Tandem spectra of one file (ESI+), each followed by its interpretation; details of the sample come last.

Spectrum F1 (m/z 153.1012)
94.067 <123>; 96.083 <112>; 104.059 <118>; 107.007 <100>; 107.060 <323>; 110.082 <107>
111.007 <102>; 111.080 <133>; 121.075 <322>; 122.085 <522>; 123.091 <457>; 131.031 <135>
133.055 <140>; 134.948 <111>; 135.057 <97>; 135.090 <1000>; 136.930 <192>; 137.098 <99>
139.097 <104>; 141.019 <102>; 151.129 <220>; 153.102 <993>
Mass differences fit H2O to 135.090, CH4O to 121.075. Candidate ion formulas, none certain: C8H13N2O+, score 0.90. If C8H13N2O+: peaks explained: 135.090 C8H11N2+, 123.091 C7H11N2+, 121.075 C7H9N2+, 111.080 C7H11O+, 107.060 C6H7N2+, 94.067 C6H8N+. Observed at 84 s.

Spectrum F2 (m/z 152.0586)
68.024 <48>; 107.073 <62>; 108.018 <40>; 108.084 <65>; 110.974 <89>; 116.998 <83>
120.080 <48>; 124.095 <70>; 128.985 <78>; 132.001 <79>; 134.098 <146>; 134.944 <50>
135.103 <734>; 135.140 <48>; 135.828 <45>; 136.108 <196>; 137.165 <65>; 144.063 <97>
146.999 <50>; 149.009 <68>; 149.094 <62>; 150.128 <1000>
Ion formula C5H6N5O+; adduct and structure open. This scan alone may not settle the call. Some main peaks are unassigned, so the spectrum may be mixed. Observed at 147 s.

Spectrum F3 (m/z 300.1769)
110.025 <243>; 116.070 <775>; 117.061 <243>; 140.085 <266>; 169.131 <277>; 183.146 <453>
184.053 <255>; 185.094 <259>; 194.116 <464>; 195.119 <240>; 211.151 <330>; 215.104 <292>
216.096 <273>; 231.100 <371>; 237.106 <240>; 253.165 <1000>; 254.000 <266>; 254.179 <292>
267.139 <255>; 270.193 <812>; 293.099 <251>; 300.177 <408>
Fragments with one fitting formula: 116.070 C5H10NO2+. Observed at 164 s.

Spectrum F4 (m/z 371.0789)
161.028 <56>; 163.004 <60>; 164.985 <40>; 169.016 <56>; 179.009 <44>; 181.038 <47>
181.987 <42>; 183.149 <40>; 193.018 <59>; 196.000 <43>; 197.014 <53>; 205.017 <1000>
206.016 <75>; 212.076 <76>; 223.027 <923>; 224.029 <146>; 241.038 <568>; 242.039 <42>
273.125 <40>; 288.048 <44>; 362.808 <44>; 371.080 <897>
Reads as metal adduct ion. Observed at 183 s.

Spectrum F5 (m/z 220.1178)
108.020 <94> C4H2N3O+ loss of C6H12N2; 124.062 <73>; 125.991 <71>; 126.132 <84>; 131.001 <71>; 135.026 <71>
137.068 <82>; 152.055 <1000> C5H6N5O+ loss of C5H8; 153.059 <73>; 158.063 <70>; 163.005 <85>; 164.055 <633> C6H6N5O+ loss of C4H8
167.951 <74>; 174.998 <71>; 177.959 <88>; 183.044 <77>; 183.101 <87>; 185.045 <98>
187.067 <71>; 202.004 <68>; 218.161 <81>; 220.117 <667> C10H14N5O+ precursor
C10H14N5O+; most likely C10H13N5O as [M+H]+. No structure assigned. This scan alone may not settle the call. Observed at 233 s.
Candidates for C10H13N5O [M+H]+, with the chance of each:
  8-oxo-isopentenyladenine, CC(C)=CCNc1ncnc2[nH]c(=O)[nH]c12 (0.38)
  6-(3-methylbut-2-enylimino)-3,5-dihydropurin-2-one, CC(C)=CCN=C1NC(=O)NC2=NC=NC21 (0.16)
  none of these (0.46)

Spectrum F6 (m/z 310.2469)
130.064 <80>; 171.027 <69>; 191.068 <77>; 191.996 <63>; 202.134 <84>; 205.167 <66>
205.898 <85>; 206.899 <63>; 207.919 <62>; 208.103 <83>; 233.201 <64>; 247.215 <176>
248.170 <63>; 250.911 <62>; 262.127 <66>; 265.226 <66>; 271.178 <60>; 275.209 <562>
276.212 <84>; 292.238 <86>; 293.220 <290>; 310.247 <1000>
Mass differences fit NH3 to 293.220, H2O + NH3 to 275.209. Candidate ion formulas, none certain: C17H32N3O2+, score 0.73. Top candidate: [M+H]+ of C17H31N3O2. If C17H32N3O2+: peaks explained: 293.220 C17H29N2O2+, 292.238 C17H30N3O+, 275.209 C17H27N2O+, 265.226 C16H29N2O+, 247.215 C16H27N2+, 233.201 C15H25N2+, 205.167 C13H21N2+, 130.064 C9H8N+. Observed at 262 s.

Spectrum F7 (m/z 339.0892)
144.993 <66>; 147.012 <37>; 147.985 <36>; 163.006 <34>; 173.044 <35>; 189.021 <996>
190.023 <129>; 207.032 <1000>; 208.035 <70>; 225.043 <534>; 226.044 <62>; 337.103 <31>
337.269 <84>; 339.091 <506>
Reads as siloxane background ion. Observed at 293 s.

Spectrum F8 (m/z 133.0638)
86.007 <63>; 91.057 <94>; 92.059 <96>; 102.047 <140>; 103.054 <332> C8H7+ loss of CH2O; 103.129 <81>
104.065 <124>; 105.070 <1000> C8H9+ loss of CO; 106.072 <116>; 106.091 <109>; 107.073 <74>; 113.024 <72>
115.053 <111> C9H7+ loss of H2O; 116.060 <89>; 133.064 <625> C9H9O+ precursor
Ion formula probably C9H9O+. Observed at 293 s.

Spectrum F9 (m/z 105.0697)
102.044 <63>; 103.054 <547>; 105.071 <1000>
Ion formula probably C8H9+. May be an in-source fragment. Observed at 294 s.

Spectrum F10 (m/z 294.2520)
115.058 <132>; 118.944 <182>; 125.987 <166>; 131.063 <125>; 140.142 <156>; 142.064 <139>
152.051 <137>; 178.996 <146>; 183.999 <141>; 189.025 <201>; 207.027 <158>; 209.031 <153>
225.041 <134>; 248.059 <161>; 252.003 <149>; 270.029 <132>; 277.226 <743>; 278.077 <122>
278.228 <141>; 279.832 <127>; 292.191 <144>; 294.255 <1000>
Mass differences fit NH3 to 277.226. Fragments with one fitting formula: 140.142 C9H18N+. Candidate ion formulas, none certain: C17H32N3O+, score 0.30. Observed at 298 s.

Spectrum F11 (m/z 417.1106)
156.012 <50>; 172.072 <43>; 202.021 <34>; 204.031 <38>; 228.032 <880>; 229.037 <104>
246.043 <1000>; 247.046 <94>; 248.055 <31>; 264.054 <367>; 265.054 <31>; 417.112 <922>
Candidate ion formulas, none certain: C15H21N4O8S+, score 0.10. Observed at 304 s.

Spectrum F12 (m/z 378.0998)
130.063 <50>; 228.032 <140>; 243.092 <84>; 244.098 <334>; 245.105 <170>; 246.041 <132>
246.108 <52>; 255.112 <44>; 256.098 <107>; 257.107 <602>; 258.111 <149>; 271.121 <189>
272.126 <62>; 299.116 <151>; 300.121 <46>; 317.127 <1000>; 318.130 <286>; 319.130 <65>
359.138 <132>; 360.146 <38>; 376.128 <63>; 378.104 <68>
Candidate ion formulas, none certain: C18H20NO6S+, score 0.18. Observed at 305 s.

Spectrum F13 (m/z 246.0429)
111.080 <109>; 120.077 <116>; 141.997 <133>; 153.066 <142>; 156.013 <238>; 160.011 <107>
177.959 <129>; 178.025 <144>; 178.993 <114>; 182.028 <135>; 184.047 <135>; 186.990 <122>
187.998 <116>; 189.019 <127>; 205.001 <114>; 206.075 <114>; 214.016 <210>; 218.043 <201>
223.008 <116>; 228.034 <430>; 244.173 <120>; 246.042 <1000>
Mass differences fit CH4O to 214.016. Candidate ion formulas, none certain: C9H12NO5S+, score 0.17. Observed at 306 s.

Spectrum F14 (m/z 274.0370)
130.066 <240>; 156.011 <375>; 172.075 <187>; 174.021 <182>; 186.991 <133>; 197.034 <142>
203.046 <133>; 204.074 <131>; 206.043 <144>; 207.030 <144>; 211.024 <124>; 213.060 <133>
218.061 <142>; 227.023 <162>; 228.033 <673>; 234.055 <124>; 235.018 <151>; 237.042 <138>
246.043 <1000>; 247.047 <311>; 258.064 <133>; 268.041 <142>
Mass differences fit CO to 246.043. Candidate ion formulas, none certain: C10H12NO6S+, score 0.13. Observed at 307 s.

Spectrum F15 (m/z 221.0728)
91.044 <67>; 107.007 <63>; 109.006 <172>; 121.076 <71> C7H9N2+ loss of C4H4OS; 134.085 <91>; 135.009 <61>
136.021 <184> C7H6NS+ loss of C4H7NO; 149.033 <79>; 150.037 <291> C8H8NS+ loss of C3H5NO; 151.032 <65> C7H7N2S+ loss of C4H6O; 154.941 <71>; 157.991 <71>
159.015 <90>; 163.038 <70>; 175.032 <77> C9H7N2S+ loss of C2H6O; 176.037 <113>; 177.048 <563> C9H9N2S+ loss of C2H4O; 178.049 <67>
184.988 <61>; 186.032 <73>; 207.973 <69>; 221.074 <1000> C11H13N2OS+ precursor
[M+H]+ of C11H12N2OS, probably 2-(4-Morpholinyl)benzothiazole, c1ccc2sc(N3CCOCC3)nc2c1. This scan alone may not settle the call. Observed at 311 s.
Candidates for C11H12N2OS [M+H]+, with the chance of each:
  2-(4-Morpholinyl)benzothiazole, c1ccc2sc(N3CCOCC3)nc2c1 (0.87)
  none of these (0.13)

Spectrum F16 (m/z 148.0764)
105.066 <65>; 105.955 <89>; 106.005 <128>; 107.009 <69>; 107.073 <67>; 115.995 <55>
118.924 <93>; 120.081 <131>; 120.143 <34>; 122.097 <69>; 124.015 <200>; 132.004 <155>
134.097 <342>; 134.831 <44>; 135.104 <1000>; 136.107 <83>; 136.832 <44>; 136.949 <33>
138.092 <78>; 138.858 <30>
Mass differences fit CO to 120.081. Observed at 324 s.

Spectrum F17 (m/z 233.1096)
92.047 <74>; 105.069 <126> C8H9+ loss of C5H8N2S; 118.067 <81>; 151.033 <1000> C7H7N2S+ loss of C6H10; 153.028 <182>; 161.012 <63>
163.028 <58>; 166.009 <73>; 175.035 <58>; 179.001 <76>; 187.125 <88> C12H15N2+ loss of CH2S; 189.019 <99>
189.112 <61>; 191.043 <58>; 195.028 <53>; 210.103 <63>; 211.145 <61>; 212.014 <63>
213.087 <80>; 214.913 <64>; 231.096 <76>; 233.111 <860> C13H17N2S+ precursor
[M+H]+ of C13H16N2S, probably N-Cyclohexyl-1,3-benzothiazol-2-amine, c1ccc2sc(NC3CCCCC3)nc2c1. This scan alone may not settle the call. Observed at 333 s.
Candidates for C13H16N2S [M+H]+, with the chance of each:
  N-Cyclohexyl-1,3-benzothiazol-2-amine, c1ccc2sc(NC3CCCCC3)nc2c1 (0.72)
  none of these (0.28)

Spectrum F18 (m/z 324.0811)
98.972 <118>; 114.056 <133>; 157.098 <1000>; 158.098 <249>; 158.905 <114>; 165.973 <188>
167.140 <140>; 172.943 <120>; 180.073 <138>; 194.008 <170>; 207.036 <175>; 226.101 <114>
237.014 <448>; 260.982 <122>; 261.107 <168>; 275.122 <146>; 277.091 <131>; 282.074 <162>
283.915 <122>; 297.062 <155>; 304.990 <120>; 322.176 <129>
Mass differences fit H3PO4 to 226.101. Fragments with one fitting formula: 114.056 C5H8NO2+. Candidate ion formulas, none certain: C11H15N3NaO7+, score 0.10. Observed at 338 s.

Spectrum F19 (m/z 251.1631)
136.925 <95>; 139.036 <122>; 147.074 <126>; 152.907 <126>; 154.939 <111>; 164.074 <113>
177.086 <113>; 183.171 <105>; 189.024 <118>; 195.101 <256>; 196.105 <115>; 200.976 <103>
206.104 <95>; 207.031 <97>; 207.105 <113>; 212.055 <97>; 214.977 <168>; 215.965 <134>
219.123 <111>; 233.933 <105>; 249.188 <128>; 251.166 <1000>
Mass differences fit C2H7N to 206.104. Observed at 488 s.

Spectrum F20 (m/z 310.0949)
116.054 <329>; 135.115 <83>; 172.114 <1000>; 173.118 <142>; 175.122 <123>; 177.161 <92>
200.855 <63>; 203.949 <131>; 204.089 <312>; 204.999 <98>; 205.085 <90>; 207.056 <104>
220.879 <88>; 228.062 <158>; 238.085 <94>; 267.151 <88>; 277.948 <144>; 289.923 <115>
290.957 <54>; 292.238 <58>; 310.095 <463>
Candidate ion formulas, none certain: C15H20NO2S2+, score 0.11. Observed at 537 s.

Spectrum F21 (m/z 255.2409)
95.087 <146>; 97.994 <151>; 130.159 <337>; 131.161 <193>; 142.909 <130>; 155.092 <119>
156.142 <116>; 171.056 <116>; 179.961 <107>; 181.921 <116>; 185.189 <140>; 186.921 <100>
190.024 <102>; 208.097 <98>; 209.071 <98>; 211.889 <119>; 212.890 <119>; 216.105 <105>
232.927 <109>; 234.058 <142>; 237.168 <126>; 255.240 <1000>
Fragments with one fitting formula: 130.159 C8H20N+. Observed at 545 s.

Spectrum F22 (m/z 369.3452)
101.948 <99>; 245.085 <94>; 247.934 <114>; 267.032 <86>; 268.165 <91>; 282.278 <1000> C18H36NO+ loss of C4H9NO
283.280 <146>; 298.914 <99>; 308.092 <88>; 308.905 <92>; 317.989 <92>; 330.846 <105>
330.994 <104>; 333.278 <156>; 339.012 <134>; 341.238 <105>; 349.002 <88>; 355.983 <97>
358.018 <101>; 360.028 <86>; 366.285 <89>; 369.346 <902> C22H45N2O2+ precursor
Ion formula probably C22H45N2O2+. This scan alone may not settle the call. Observed at 546 s.
Candidates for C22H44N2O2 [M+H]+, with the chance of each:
  N-(2-morpholin-4-ylethyl)hexadecanamide, CCCCCCCCCCCCCCCC(=O)NCCN1CCOCC1 (0.10)
  none of these (0.90)

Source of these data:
Source: Actinomyces meyeri
Mass spectrometer: maXis
Material: biofilm extract
Title: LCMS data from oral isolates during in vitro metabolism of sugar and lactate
Tags: oral bacteria
